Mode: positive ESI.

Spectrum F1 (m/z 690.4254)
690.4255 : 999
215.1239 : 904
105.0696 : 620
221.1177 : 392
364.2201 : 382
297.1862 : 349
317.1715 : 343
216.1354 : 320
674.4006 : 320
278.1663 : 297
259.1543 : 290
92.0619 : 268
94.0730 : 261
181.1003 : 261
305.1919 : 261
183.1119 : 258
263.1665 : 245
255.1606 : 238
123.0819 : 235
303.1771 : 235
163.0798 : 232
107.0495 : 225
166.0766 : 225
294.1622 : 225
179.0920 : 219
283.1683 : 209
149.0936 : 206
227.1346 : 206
Fragments with one fitting formula: 105.0696 C8H9+. RT = 4.0 min

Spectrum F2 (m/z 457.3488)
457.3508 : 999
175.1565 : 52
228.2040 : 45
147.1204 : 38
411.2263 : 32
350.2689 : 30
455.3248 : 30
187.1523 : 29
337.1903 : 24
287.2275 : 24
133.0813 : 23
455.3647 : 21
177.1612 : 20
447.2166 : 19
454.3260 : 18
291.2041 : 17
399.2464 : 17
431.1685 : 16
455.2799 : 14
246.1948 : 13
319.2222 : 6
Ion formula C24H50NaO6+; adduct and structure open. This ion alone may not settle the call. RT = 6.6 min

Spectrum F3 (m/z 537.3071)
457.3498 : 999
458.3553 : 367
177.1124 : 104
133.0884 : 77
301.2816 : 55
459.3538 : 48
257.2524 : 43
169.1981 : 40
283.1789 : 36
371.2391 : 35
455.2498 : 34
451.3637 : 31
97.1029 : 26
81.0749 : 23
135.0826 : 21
Ion formula probably C24H50NaO9S+. RT = 6.6 min.
Candidates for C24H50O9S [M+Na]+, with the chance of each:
- CCCCCCCCCCCCCCOCCOCCOCCOCCOCCOS(=O)(=O)O (0.30)
- something else (0.70)
Peaks:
- 457.3498 C24H50NaO6+ (loss of SO3)
- 177.1124 C8H17O4+

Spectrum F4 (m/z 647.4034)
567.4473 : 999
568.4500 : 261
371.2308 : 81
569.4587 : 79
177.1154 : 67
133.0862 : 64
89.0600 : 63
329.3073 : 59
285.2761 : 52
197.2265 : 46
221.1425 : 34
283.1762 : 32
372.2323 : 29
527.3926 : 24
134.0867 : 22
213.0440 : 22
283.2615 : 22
Precursor loses SO3 to 567.4473. Fragments with one fitting formula: 89.0600 C4H9O2+. RT = 6.9 min

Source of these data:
Species: Homo sapiens
MS platform: maXis
Study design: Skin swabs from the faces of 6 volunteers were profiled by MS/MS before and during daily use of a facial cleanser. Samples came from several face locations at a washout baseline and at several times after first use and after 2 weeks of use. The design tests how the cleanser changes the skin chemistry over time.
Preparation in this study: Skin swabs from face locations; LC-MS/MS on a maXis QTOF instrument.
Time: day 14, 0 hours after use
Treatment: Colgate facial cleanser
Material: facial skin swab
Dataset: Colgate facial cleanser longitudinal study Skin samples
